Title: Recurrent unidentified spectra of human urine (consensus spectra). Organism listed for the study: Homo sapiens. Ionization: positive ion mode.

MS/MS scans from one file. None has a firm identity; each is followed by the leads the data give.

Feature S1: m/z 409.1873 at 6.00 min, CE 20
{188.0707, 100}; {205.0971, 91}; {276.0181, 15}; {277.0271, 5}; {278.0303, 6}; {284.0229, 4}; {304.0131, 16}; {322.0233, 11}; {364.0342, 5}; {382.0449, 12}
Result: Composition C22H25N4O4+; not identified further. A better scan would help confirm this.
Peak formulas, by exact mass: 188.0707 = C11H10NO2+ | 205.0971 = C11H13N2O2+

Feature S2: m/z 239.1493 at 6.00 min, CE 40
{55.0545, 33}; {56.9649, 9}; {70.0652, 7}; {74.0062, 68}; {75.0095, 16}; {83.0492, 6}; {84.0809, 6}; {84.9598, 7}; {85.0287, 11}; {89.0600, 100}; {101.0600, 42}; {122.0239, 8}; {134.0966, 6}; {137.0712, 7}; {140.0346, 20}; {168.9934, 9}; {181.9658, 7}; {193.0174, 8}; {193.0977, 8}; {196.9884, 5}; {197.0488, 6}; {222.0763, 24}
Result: Likely formula C10H22O6 ([M+H]+, ion C10H23O6+).
Peak formulas, by exact mass: 55.0545 = C4H7+ (loss of C6H16O6) | 83.0492 = C5H7O+ (loss of C5H16O5) | 85.0287 = C4H5O2+ (loss of C6H18O4) | 89.0600 = C4H9O2+ (loss of C6H14O4) | 101.0600 = C5H9O2+ (loss of C5H14O4)
Ranked candidates for C10H22O6 [M+H]+: pentaethylene glycol, OCCOCCOCCOCCOCCO, p=30% | 1,2,5,6-tetramethoxyhexane-3,4-diol, COCC(OC)C(O)C(O)C(COC)OC, p=9% | 2,3,5,6-tetramethoxyhexane-1,4-diol, COCC(OC)C(O)C(OC)C(CO)OC, p=4% | none of these, p=57%

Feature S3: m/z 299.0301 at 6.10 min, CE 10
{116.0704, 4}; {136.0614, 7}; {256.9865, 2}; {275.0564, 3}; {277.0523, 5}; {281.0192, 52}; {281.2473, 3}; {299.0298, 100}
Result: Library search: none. No confident formula. Losses from the precursor: H2O to 281.0192.

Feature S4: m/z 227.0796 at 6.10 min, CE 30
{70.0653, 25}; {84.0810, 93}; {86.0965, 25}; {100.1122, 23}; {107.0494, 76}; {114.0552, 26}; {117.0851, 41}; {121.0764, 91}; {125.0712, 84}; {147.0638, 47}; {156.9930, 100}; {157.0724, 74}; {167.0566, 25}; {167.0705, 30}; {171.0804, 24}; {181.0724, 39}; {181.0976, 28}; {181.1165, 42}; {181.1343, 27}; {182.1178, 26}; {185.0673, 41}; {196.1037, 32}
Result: Composition C11H12N2NaO2+; not identified further. A better scan would help confirm this.

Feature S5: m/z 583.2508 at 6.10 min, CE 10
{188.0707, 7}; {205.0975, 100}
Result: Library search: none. Formula candidates: C27H39N2O12+ (71% of fragment height).

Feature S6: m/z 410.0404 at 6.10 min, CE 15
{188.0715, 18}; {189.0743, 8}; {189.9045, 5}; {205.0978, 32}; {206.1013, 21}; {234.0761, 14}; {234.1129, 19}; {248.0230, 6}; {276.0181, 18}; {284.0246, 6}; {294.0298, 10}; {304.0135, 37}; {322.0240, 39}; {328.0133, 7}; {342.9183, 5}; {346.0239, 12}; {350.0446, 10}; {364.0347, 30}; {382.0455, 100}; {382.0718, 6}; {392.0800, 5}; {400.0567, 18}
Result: Probably not a sample metabolite as such: calcium adduct ion, CaC15H16NO10+. A better scan would help confirm this.

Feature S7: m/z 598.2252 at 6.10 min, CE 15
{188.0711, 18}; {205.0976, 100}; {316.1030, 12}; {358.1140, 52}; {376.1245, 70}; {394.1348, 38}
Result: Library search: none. Formula candidates: C26H36N3O13+ (86% of fragment height).

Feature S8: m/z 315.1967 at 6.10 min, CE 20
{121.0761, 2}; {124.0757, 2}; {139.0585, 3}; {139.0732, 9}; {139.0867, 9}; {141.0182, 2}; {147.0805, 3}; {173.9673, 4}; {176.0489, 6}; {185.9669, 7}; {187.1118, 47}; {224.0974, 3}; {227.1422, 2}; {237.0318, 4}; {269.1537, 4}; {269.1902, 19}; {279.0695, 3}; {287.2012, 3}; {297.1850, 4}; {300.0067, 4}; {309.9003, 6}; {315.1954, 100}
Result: [M+H]+ of C20H26O3; a weak lead is CC(C)c1ccc2c(c1)C(=O)CC1C(C)(C(=O)O)CCCC21C or something close to it. A better scan would help confirm this.
Peak formulas, by exact mass: 147.0805 = C10H11O+ (loss of C10H16O2) | 187.1118 = C13H15O+ (loss of C7H12O2) | 269.1537 = C18H21O2+ (loss of C2H6O) | 269.1902 = C19H25O+ (loss of CH2O2) | 287.2012 = C19H27O2+ (loss of CO) | 297.1850 = C20H25O2+ (loss of H2O) | 315.1954 = precursor
Ranked candidates: CC(C)c1ccc2c(c1)C(=O)CC1C(C)(C(=O)O)CCCC21C as [M+H]+, p=20% | C=C1C(=O)C23CCC4C(C)(C(=O)O)CCCC4(C)C2C(O)CC1C3 as [M+H-H2O]+, p=3% | none of these, p=77%

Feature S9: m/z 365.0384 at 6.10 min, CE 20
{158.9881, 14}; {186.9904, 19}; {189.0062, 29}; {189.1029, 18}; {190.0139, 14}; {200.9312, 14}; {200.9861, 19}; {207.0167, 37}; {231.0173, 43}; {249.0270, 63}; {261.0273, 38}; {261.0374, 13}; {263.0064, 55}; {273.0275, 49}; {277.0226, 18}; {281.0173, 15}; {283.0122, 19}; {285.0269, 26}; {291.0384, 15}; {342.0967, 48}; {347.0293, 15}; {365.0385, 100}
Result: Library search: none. Formula candidates: C11H14N2O10P+ (82% of fragment height); C13H14KN2O8+ (82% of fragment height); C12H14ClN2O9+ (82% of fragment height). Top candidate: [M+H]+ of C11H13N2O10P. If C11H14N2O10P+: main product ions: 291.0384 C9H12N2O7P+, 285.0269 C10H10N2O6P+, 283.0122 C10H8N2O6P+, 281.0173 C7H10N2O8P+, 277.0226 C8H10N2O7P+, 273.0275 C9H10N2O6P+, 263.0064 C7H8N2O7P+, 261.0273 C8H10N2O6P+, 249.0270 C7H10N2O6P+, 231.0173 C7H8N2O5P+, 207.0167 C5H8N2O5P+, 189.0062 C5H6N2O4P+, 186.9904 C5H4N2O4P+. Losses from the precursor: C2H2O3 to 291.0384, C6H8O6 to 189.0062.

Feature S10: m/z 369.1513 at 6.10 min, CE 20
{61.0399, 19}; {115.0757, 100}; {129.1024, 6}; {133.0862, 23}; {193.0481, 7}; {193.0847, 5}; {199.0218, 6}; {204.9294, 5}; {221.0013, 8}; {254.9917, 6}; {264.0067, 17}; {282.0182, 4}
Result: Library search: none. No confident formula. Fragments with one fitting formula: 133.0862 C6H13O3+, 129.1024 C6H13N2O+, 115.0757 C6H11O2+. Commonly read as 133.0862 (polyethylene glycol unit), though other structures fit.

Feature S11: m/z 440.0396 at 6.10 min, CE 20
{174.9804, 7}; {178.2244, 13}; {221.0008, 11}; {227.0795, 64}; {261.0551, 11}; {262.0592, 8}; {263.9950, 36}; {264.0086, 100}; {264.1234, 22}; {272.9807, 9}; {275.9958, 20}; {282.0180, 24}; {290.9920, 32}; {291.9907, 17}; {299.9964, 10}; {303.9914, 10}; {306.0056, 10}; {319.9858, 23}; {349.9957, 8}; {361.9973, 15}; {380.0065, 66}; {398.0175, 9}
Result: Probably not a sample metabolite as such: iron adduct ion, FeC17H20O10+. A better scan would help confirm this.

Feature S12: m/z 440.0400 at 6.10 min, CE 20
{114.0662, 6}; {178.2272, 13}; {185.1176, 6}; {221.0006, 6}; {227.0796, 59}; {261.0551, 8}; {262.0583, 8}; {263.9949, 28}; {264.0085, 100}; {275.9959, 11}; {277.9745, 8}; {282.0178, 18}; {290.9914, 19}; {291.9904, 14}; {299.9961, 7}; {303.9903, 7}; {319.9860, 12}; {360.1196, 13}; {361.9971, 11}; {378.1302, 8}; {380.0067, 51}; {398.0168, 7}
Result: Probably not a sample metabolite as such: iron adduct ion, FeC17H20O10+. A better scan would help confirm this.

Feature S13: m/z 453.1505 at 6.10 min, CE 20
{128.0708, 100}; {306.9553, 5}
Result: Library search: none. Formula candidates: C20H25N2O10+ (51% of fragment height). Fragments with one fitting formula: 128.0708 C6H10NO2+.

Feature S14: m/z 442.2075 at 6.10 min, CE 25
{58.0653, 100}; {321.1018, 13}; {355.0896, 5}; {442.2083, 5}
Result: Likely formula C21H31NO9 ([M+H]+, ion C21H32NO9+). Class: Organooxygen compounds. A better scan would help confirm this.
Peak formulas, by exact mass: 58.0653 = C3H8N+ | 442.2083 = precursor

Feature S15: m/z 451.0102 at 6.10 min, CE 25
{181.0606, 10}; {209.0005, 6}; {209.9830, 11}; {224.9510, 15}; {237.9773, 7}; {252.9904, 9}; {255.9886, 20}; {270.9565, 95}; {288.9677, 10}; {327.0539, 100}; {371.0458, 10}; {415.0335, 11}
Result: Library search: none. Formula candidates: C19H13Cl2N2O7+ (93% of fragment height). Losses from the precursor: HCl to 415.0335.

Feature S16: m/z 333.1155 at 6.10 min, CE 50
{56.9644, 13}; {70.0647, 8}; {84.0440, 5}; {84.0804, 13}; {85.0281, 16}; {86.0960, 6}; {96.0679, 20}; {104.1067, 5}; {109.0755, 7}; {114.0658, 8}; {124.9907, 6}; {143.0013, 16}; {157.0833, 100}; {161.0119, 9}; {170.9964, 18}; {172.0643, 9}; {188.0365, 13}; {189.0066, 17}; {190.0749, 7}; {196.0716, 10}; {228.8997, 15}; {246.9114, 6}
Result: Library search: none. No confident formula. Losses from the precursor: C6H8O6 to 157.0833. Fragments with one fitting formula: 104.1067 C5H14NO+, 85.0281 C4H5O2+.

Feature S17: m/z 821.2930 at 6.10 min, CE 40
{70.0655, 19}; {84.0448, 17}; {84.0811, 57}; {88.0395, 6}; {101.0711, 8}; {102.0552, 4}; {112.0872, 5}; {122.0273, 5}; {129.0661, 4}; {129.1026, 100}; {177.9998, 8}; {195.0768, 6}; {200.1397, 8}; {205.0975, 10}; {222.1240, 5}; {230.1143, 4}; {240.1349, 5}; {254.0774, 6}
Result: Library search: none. No confident formula. Fragments with one fitting formula: 129.1026 C6H13N2O+, 112.0872 C5H10N3+, 101.0711 C4H9N2O+, 88.0395 C3H6NO2+, 84.0811 C5H10N+, 84.0448 C4H6NO+, 70.0655 C4H8N+. Commonly read as 84.0811 (lysine or pipecolate immonium), 84.0448 (glutamate or glutamine fragment), 70.0655 (proline immonium), though other structures fit.

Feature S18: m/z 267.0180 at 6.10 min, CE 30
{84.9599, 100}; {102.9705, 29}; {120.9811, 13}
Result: Probably not a sample metabolite as such: calcium adduct ion, CaC10H11O6+.

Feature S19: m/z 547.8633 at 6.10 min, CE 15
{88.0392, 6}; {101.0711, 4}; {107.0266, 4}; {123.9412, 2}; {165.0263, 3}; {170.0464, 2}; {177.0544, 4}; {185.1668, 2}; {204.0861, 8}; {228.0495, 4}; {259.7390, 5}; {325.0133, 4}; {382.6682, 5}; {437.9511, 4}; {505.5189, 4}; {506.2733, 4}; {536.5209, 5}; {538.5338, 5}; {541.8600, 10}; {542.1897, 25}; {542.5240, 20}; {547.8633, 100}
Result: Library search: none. No confident formula. Fragments with one fitting formula: 101.0711 C4H9N2O+, 88.0392 C3H6NO2+.

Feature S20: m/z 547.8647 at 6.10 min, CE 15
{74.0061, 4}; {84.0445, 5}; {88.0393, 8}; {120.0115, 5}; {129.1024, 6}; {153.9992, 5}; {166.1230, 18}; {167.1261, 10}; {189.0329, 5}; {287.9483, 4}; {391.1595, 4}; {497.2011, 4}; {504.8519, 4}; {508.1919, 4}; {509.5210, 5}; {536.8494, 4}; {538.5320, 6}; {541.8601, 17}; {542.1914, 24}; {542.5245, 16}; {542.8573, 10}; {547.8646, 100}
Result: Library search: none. No confident formula. Fragments with one fitting formula: 166.1230 C10H16NO+, 129.1024 C6H13N2O+, 88.0393 C3H6NO2+, 84.0445 C4H6NO+. Commonly read as 84.0445 (glutamate or glutamine fragment), though other structures fit.

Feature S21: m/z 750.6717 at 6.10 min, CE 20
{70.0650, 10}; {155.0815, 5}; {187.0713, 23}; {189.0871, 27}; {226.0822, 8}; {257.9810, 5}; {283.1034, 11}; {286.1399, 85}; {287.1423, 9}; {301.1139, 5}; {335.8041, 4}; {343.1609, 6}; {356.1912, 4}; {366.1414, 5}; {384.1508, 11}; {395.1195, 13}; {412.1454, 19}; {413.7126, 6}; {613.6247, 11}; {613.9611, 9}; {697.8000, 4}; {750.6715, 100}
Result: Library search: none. No confident formula. Fragments with one fitting formula: 155.0815 C7H11N2O2+, 70.0650 C4H8N+.

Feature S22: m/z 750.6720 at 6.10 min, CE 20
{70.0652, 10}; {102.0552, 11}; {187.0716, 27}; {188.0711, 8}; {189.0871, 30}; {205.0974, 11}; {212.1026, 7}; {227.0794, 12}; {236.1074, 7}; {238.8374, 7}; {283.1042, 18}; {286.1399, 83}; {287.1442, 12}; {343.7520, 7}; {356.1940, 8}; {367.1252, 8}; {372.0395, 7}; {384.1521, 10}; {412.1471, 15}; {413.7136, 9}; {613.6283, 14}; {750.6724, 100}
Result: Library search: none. No confident formula. Fragments with one fitting formula: 102.0552 C4H8NO2+, 70.0652 C4H8N+.
